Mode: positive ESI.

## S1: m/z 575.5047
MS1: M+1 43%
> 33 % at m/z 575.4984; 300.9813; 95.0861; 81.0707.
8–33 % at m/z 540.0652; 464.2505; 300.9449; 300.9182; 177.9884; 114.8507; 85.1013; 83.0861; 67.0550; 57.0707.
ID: By mass alone: 95.0861 C7H11+, 85.1013 C6H13+, 83.0861 C6H11+, 81.0707 C6H9+, 67.0550 C5H7+, 57.0707 C4H9+. Formula: undetermined. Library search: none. Retention 2.6 min. Energy setting: 40.

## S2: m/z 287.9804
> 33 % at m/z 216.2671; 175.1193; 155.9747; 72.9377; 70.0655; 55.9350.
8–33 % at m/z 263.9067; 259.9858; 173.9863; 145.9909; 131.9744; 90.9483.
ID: Reads as inorganic or metal-containing ion. The spectrum may be mixed. Retention 2.5 min. Energy setting: 40.

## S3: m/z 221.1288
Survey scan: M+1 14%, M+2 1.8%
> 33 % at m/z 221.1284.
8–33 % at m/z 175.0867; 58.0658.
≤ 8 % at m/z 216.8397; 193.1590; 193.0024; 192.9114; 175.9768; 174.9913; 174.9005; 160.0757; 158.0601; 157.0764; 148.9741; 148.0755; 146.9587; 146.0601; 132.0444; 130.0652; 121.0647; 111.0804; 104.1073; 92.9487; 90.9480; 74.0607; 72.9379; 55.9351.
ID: Likely formula C12H16N2O2 ([M+H]+, ion C12H17N2O2+). Retention 2.5 min. Energy setting: 40.
Assigned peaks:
221.1284 C12H17N2O2+ (precursor)
175.0867 C10H11N2O+ (loss of C2H6O)
160.0757 C10H10NO+ (loss of C2H7NO)
158.0601 C10H8NO+ (loss of C2H9NO)
157.0764 C10H9N2+ (loss of C2H8O2)
148.0755 C9H10NO+ (loss of C3H7NO)
132.0444 C8H6NO+ (loss of C4H11NO)
130.0652 C9H8N+ (loss of C3H9NO2)
74.0607 C3H8NO+
58.0658 C3H8N+
Structure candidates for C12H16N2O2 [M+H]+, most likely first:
O=c1cccc2n1CC1CC2CN(CO)C1: 46%
C[N+]1([O-])CC2CC(C1)c1cccc(=O)n1C2: 3%
not listed: 51%

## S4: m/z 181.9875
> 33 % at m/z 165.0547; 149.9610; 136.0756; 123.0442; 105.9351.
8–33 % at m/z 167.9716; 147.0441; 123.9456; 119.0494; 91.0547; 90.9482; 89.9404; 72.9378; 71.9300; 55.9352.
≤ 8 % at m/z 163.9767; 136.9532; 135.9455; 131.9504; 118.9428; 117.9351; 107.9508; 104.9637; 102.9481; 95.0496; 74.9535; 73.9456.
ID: Reads as inorganic or metal-containing ion. The spectrum may be mixed. Retention 2.6 min. Energy setting: 40.

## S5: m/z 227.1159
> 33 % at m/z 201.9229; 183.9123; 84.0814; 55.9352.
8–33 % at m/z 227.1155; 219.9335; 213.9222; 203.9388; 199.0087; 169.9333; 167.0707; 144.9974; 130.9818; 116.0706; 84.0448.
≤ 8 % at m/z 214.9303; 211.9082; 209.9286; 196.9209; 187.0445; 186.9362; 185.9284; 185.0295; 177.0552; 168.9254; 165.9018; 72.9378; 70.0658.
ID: Composition C12H16N2NaO+; not identified further. This ion alone may not settle the call. Some main peaks are unassigned, so the spectrum may be mixed. The spectrum may be mixed. Retention 2.5 min. Energy setting: 40.

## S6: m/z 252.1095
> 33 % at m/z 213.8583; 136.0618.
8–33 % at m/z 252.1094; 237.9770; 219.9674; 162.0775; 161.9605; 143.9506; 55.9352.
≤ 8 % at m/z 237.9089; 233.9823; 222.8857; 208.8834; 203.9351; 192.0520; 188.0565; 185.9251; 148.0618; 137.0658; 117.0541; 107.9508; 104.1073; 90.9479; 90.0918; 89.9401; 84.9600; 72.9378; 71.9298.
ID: Ion formula probably C10H14N5O3+. The spectrum may be mixed. Retention 2.5 min. Energy setting: 40.

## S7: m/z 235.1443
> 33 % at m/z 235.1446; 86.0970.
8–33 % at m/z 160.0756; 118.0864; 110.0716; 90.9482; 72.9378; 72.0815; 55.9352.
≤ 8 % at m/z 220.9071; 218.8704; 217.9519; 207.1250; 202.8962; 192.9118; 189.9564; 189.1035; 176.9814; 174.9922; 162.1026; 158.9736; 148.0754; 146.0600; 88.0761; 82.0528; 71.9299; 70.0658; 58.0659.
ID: By mass alone: 88.0761 C4H10NO+, 86.0970 C5H12N+, 72.0815 C4H10N+, 70.0658 C4H8N+. Possible markers: 86.0970 (leucine or isoleucine immonium). Formula: undetermined. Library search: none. The spectrum may be mixed. Retention 2.5 min. Energy setting: 40.

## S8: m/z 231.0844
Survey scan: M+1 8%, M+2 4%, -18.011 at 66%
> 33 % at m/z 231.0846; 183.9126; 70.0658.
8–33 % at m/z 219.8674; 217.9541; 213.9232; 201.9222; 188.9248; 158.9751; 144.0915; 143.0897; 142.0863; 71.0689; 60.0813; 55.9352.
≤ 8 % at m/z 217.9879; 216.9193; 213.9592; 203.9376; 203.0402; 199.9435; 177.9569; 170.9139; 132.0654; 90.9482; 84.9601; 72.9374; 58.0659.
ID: By mass alone: 70.0658 C4H8N+, 60.0813 C3H10N+, 58.0659 C3H8N+. Possible markers: 70.0658 (proline immonium). Formula: undetermined. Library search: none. Retention 2.5 min. Energy setting: 40.

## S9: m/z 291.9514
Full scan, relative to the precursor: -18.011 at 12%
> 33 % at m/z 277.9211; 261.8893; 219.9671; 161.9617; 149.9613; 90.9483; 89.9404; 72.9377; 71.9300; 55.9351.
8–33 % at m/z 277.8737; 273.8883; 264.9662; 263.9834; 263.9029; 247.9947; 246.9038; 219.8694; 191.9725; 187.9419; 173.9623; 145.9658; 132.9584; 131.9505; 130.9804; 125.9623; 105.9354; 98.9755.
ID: Reads as inorganic or metal-containing ion. Retention 2.6 min. Energy setting: 40.

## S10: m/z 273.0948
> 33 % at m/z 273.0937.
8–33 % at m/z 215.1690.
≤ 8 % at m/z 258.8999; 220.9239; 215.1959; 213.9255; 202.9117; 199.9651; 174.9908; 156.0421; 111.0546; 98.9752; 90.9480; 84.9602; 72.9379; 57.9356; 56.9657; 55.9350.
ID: Reads as inorganic or metal-containing ion. This scan alone may not settle the call. Retention 2.6 min. Energy setting: 40.

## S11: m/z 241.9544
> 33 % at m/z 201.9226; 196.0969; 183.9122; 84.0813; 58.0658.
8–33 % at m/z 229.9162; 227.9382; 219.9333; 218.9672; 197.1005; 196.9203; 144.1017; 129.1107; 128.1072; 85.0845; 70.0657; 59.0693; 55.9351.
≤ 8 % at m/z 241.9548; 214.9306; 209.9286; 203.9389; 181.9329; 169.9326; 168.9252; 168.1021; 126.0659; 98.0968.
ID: Reads as iron adduct ion (FeC4H10O6S+). The spectrum may be mixed. Retention 2.5 min. Energy setting: 40.

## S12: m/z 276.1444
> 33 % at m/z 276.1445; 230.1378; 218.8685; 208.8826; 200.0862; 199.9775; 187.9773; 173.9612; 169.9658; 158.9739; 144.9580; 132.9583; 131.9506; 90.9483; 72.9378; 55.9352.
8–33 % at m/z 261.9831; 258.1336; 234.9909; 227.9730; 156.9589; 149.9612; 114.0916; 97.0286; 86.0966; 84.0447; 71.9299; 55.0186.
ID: Reads as calcium adduct ion (CaC7H25N4O3Na+). The spectrum may be mixed. Retention 2.5 min. Energy setting: 40.

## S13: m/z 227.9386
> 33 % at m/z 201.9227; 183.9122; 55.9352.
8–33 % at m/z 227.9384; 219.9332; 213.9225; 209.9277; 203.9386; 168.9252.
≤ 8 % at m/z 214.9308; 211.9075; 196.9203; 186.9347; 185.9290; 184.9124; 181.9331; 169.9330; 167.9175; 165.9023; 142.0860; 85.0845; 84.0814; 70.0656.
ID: Reads as inorganic or metal-containing ion. Retention 2.6 min. Energy setting: 40.

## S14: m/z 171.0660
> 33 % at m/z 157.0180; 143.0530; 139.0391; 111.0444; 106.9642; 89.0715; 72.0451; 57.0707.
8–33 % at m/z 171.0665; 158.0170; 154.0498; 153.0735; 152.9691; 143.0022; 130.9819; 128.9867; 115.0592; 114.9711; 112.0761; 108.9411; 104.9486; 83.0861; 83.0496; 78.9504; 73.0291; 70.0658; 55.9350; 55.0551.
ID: Neutral losses: CH4O to 139.0391, C2H4O2 to 111.0444. By mass alone: 111.0444 C6H7O2+, 89.0715 C3H9N2O+, 83.0861 C6H11+, 83.0496 C5H7O+, 73.0291 C3H5O2+, 57.0707 C4H9+, 55.0551 C4H7+. Formula: undetermined. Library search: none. The spectrum may be mixed. Retention 2.6 min. Energy setting: 40.

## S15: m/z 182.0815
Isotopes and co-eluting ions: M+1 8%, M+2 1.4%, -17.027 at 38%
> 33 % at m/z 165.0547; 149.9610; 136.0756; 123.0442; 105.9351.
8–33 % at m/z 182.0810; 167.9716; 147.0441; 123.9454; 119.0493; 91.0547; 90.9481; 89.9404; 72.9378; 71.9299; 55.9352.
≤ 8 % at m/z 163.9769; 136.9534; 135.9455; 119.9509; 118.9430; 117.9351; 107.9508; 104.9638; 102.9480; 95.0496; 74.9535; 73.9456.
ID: [M+H]+ of C9H11NO3, probably Tyrosine, NC(Cc1ccc(O)cc1)C(=O)O. Likely class: Carboxylic acids and derivatives. Retention 2.5 min. Energy setting: 40.
Assigned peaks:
182.0810 C9H12NO3+ (precursor)
165.0547 C9H9O3+ (loss of NH3)
147.0441 C9H7O2+ (loss of H2O + NH3)
136.0756 C8H10NO+ tyrosine immonium
123.0442 C7H7O2+ (loss of C2H5NO)
119.0493 C8H7O+ (loss of CH5NO2)
95.0496 C6H7O+ (loss of C3H5NO2)
91.0547 C7H7+ benzyl/tropylium
Structure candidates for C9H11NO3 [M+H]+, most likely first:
Tyrosine, NC(Cc1ccc(O)cc1)C(=O)O: 71%
not listed: 29%

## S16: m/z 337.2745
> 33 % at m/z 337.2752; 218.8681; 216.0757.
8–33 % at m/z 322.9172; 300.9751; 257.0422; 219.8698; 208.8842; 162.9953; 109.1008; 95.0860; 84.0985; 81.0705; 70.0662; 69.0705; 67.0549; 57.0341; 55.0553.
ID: Ion formula probably C21H37O3+. This scan alone may not settle the call. Some main peaks are unassigned, so the spectrum may be mixed. The spectrum may be mixed. Retention 2.5 min. Energy setting: 40.

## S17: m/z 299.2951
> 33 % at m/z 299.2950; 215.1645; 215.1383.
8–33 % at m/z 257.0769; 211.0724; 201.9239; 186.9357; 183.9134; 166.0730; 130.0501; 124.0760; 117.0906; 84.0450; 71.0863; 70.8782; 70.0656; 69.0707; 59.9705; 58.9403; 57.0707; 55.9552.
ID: By mass alone: 84.0450 C4H6NO+, 71.0863 C5H11+, 70.0656 C4H8N+, 69.0707 C5H9+, 57.0707 C4H9+. Possible markers: 84.0450 (glutamate or glutamine fragment), 70.0656 (proline immonium). Formula: undetermined. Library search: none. The spectrum may be mixed. Retention 2.6 min. Energy setting: 40.

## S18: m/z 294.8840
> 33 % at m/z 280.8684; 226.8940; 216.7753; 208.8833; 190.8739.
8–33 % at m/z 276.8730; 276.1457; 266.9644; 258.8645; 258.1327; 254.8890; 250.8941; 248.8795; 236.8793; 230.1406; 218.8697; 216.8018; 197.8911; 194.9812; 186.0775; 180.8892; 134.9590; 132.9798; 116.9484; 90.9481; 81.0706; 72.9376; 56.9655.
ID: Reads as inorganic or metal-containing ion. The spectrum may be mixed. Retention 2.5 min. Energy setting: 40.

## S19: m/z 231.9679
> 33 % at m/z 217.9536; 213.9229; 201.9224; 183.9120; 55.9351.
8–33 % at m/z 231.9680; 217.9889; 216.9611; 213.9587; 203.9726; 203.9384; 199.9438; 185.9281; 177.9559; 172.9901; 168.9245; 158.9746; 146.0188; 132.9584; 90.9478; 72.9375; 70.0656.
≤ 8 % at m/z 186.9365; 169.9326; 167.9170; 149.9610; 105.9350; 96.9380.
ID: Reads as inorganic or metal-containing ion. The spectrum may be mixed. Retention 2.6 min. Energy setting: 40.

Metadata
Source: Triticum aestivum
Mass spectrometer: Thermo Q Exactive HF-X Orbitrap
Material: grain
Method: positive polarity, C18
Strain: Zhoumai 22
Extract: 80% methanol
Sample: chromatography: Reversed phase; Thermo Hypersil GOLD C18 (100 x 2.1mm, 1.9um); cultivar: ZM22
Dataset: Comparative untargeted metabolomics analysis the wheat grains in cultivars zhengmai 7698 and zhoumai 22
